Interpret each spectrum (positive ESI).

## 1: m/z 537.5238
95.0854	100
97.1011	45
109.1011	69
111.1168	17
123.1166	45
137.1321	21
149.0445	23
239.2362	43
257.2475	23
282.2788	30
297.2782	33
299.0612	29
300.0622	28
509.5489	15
Low-mass fragments fit 137.1321 C10H17+, 123.1166 C9H15+, 111.1168 C8H15+, 109.1011 C8H13+, 97.1011 C7H13+, 95.0854 C7H11+. Elutes at 64.1 min.

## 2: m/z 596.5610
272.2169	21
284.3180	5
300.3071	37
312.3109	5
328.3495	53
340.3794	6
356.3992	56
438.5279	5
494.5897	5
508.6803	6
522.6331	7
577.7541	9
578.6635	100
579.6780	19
Ion formula probably C37H74NO4+. A better scan would help confirm this. Elutes at 64.1 min.

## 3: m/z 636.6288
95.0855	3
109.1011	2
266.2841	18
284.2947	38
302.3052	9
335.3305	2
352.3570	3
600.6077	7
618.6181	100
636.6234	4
Tentatively the lipid Cer 41:1;O2 (C41H81NO3, [M+H]+). (p = 0.55). Elutes at 64.1 min.
Fragment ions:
- 636.6234 precursor
- 618.6181 C41H80NO2+ loss of H2O
- 600.6077 C41H78NO+ loss of 2 H2O
- 302.3052 C18H40NO2+
- 284.2947 C18H38NO+
- 266.2841 C18H36N+

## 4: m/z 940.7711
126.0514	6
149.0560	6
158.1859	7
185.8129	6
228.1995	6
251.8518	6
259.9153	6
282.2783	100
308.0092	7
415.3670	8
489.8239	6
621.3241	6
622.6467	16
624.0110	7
Ion formula probably C55H107NO8P+. (p = 0.75). Elutes at 64.2 min.
Structure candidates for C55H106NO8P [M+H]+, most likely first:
- CCCCCCCCC=CCCCCCCCCCCC=COCC(COP(=O)(O)OCCNC(=O)CCCCCCCCCCCCCCC)OC(=O)CCCCCCCCCCC, p=0.11
- CCCCCC=CCC=CCCCCCCCCOCC(COP(=O)(O)OCCNC(=O)CCCCCCCCCCCCCCC)OC(=O)CCCCCCCCCCCCCCC, p=0.06
- CCCCCCCCC=CCCCCCCCCC=COCC(COP(=O)(O)OCCNC(=O)CCCCCCCCCCCCCCC)OC(=O)CCCCCCCCCCCCC, p=0.06
- CCCCCCCCC=CCCCCCCC=COCC(COP(=O)(O)OCCNC(=O)CCCCCCCCCCCCCCC)OC(=O)CCCCCCCCCCCCCCC, p=0.05
- CCCCC=CCCCCCCCCCCC=COCC(COP(=O)(O)OCCNC(=O)CCCCCCCCCCCCCCC)OC(=O)CCCCCCCCCCCCCCC, p=0.05
- something else, p=0.67
Fragment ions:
- 622.6467 C41H84NO2+
- 282.2783 C18H36NO+

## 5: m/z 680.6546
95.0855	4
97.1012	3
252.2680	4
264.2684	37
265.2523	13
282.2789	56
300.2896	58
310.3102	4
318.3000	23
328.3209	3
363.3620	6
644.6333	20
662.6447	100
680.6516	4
Tentatively the lipid Cer 43:1;O3 (C43H85NO4, [M+H]+). (p = 0.53). Elutes at 64.2 min.
Fragment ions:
- 680.6516 precursor
- 662.6447 C43H84NO3+ loss of H2O
- 644.6333 C43H82NO2+ loss of 2 H2O
- 363.3620 C25H47O+
- 318.3000 C18H40NO3+
- 300.2896 C18H38NO2+
- 282.2789 C18H36NO+
- 265.2523 C18H33O+
- 264.2684 C18H34N+
- 252.2680 C17H34N+

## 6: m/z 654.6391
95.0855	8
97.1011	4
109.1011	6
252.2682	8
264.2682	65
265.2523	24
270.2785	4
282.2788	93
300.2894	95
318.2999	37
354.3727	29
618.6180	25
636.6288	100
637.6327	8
Probably Cer 41:0;O3, C41H83NO4, as [M+H]+. (p = 0.78). Elutes at 64.2 min.
Fragment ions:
- 636.6288 C41H82NO3+ loss of H2O
- 618.6180 C41H80NO2+ loss of 2 H2O
- 354.3727 C23H48NO+
- 318.2999 C18H40NO3+
- 300.2894 C18H38NO2+
- 282.2788 C18H36NO+
- 265.2523 C18H33O+
- 264.2682 C18H34N+
- 252.2682 C17H34N+
- 109.1011 C8H13+
- 95.0855 C7H11+

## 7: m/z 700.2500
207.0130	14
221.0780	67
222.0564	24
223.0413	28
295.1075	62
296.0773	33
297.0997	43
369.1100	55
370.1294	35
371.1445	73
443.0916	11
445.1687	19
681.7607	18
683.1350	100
Reads as siloxane background ion. A better scan would help confirm this. (p = 0.93). Elutes at 64.3 min.

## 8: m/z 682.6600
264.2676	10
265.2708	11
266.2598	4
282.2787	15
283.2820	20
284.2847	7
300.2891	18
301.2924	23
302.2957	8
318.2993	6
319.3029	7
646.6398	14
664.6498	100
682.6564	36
Ion formula probably C43H86NO4+. The selected precursor is its M+2 isotope peak. Elutes at 64.3 min.

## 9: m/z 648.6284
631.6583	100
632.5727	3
The ion is C42H82NO3+. A better scan would help confirm this. Much of the strong signal is not assigned to this ion. Elutes at 64.4 min.

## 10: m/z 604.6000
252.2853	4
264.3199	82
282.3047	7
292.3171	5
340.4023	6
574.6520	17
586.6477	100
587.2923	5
The ion is C40H78NO2+. A better scan would help confirm this. Much of the strong signal is not assigned to this ion. Elutes at 64.4 min.

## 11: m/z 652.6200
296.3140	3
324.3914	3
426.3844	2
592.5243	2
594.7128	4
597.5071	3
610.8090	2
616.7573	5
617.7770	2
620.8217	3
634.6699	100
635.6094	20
Reads as inorganic or metal-containing ion. (p = 0.65). Elutes at 64.4 min.

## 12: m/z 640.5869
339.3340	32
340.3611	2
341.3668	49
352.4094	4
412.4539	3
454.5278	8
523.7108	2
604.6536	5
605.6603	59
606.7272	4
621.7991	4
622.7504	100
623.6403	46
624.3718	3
The ion is C39H78NO5+. A better scan would help confirm this. Much of the strong signal is not assigned to this ion. Elutes at 64.4 min.

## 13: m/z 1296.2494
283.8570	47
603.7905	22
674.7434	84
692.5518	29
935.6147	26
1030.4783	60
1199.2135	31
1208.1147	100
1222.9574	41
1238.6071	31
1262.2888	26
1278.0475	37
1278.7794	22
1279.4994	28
The ion is C84H163N2O6+. Another ion of the same compound would help confirm this. Much of the strong signal is not assigned to this ion. Elutes at 64.4 min.

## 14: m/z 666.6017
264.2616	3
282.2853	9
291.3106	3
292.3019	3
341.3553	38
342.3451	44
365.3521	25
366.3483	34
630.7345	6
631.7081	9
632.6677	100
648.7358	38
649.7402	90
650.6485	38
The ion is C41H80NO5+. A better scan would help confirm this. Much of the strong signal is not assigned to this ion. Elutes at 64.5 min.

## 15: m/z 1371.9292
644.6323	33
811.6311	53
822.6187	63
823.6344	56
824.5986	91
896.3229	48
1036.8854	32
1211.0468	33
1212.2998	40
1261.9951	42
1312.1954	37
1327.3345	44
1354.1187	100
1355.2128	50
Ion formula probably C68H127N10O18+. Much of the strong signal is not assigned to this ion. Elutes at 64.6 min.

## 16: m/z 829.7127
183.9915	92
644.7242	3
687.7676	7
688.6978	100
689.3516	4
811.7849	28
Probably PE-Cer 46:1;O2, C48H97N2O6P, as [M+H]+. (p = 0.82). Elutes at 64.7 min.
Fragment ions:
- 688.6978 C46H90NO2+ loss of C2H8NO4P
- 183.9915 C7H5O4P+•

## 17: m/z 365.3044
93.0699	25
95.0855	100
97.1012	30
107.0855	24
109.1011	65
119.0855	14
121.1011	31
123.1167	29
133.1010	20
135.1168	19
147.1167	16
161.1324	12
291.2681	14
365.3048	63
Tentatively the lipid MG 20:2 (C23H42O4, [M+H-H2O]+). (p = 0.50). Elutes at 64.7 min.
Fragment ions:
- 365.3048 precursor
- 291.2681 C20H35O+ loss of C3H6O2
- 161.1324 C12H17+
- 147.1167 C11H15+
- 135.1168 C10H15+
- 133.1010 C10H13+
- 123.1167 C9H15+
- 121.1011 C9H13+
- 119.0855 C9H11+
- 109.1011 C8H13+
- 107.0855 C8H11+
- 97.1012 C7H13+
- 95.0855 C7H11+
- 93.0699 C7H9+

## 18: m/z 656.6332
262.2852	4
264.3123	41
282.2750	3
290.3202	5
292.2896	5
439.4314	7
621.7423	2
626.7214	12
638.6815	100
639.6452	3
Ion formula probably C44H82NO2+. A better scan would help confirm this. Much of the strong signal is not assigned to this ion. Elutes at 64.8 min.

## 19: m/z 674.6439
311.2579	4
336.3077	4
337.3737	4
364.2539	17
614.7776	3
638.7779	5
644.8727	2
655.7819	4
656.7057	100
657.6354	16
The ion is C44H84NO3+. A better scan would help confirm this. Elutes at 64.8 min.

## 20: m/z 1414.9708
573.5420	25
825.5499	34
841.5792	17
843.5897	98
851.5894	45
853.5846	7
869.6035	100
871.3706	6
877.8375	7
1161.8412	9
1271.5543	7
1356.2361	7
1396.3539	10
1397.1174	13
Ion formula probably C77H142NO17P2+. A better scan would help confirm this. Much of the strong signal is not assigned to this ion. Elutes at 64.8 min.

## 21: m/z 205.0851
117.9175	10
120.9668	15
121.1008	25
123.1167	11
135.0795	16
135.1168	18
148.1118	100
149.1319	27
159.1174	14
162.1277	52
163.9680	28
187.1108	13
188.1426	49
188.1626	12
Ion formula probably C12H13O3+. The call may need more than this one scan. Elutes at 64.9 min.

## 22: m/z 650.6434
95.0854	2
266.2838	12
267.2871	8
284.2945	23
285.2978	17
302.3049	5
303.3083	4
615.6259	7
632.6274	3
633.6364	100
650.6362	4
The ion is C42H84NO3+. Elutes at 65.0 min.

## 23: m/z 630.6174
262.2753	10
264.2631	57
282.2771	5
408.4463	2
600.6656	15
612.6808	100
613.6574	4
The ion is C42H80NO2+. A better scan would help confirm this. Much of the strong signal is not assigned to this ion. Elutes at 65.0 min.

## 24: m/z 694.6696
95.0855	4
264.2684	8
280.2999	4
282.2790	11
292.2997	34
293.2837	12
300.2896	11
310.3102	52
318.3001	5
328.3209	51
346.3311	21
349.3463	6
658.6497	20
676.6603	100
Tentatively the lipid Cer 44:1;O3 (C44H87NO4, [M+H]+). (p = 0.64). Elutes at 65.0 min.
Fragment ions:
- 676.6603 C44H86NO3+ loss of H2O
- 658.6497 C44H84NO2+ loss of 2 H2O
- 349.3463 C24H45O+
- 346.3311 C20H44NO3+
- 328.3209 C20H42NO2+
- 318.3001 C18H40NO3+
- 310.3102 C20H40NO+
- 300.2896 C18H38NO2+
- 293.2837 C20H37O+
- 292.2997 C20H38N+
- 282.2790 C18H36NO+
- 280.2999 C19H38N+
- 264.2684 C18H34N+
- 95.0855 C7H11+

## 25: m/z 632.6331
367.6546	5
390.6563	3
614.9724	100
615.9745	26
The ion is C42H82NO2+. A better scan would help confirm this. Elutes at 65.0 min.

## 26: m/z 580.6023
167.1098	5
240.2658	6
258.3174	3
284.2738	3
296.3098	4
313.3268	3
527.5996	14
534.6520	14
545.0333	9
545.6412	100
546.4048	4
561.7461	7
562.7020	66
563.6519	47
The ion is C38H78NO2+. A better scan would help confirm this. Elutes at 65.1 min.

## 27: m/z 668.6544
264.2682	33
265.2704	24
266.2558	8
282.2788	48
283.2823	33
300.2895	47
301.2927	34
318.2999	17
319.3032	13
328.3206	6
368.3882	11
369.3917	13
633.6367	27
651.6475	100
The ion is C42H86NO4+. Elutes at 65.1 min.

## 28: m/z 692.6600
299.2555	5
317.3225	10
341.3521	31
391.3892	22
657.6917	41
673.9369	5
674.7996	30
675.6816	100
Reads as inorganic or metal-containing ion. (p = 0.65). Elutes at 65.2 min.

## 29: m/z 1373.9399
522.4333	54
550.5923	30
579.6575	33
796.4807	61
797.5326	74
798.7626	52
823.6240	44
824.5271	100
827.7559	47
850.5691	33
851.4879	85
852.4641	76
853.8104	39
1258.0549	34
Ion formula probably C75H139O17P2+. Another ion of the same compound would help confirm this. Much of the strong signal is not assigned to this ion. Elutes at 65.2 min.

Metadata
Organism or sample type: Homo sapiens
Mass spectrometer: LTQ Orbitrap Velos
Run details: time: 0 h; material: primary human airway epithelial cells; method: lipidomics, positive mode, LTQ Orbitrap Velos, HSS T3 column; treatment: icMERS-CoV infection; extract: MPLEx chloroform/methanol, organic phase
Title: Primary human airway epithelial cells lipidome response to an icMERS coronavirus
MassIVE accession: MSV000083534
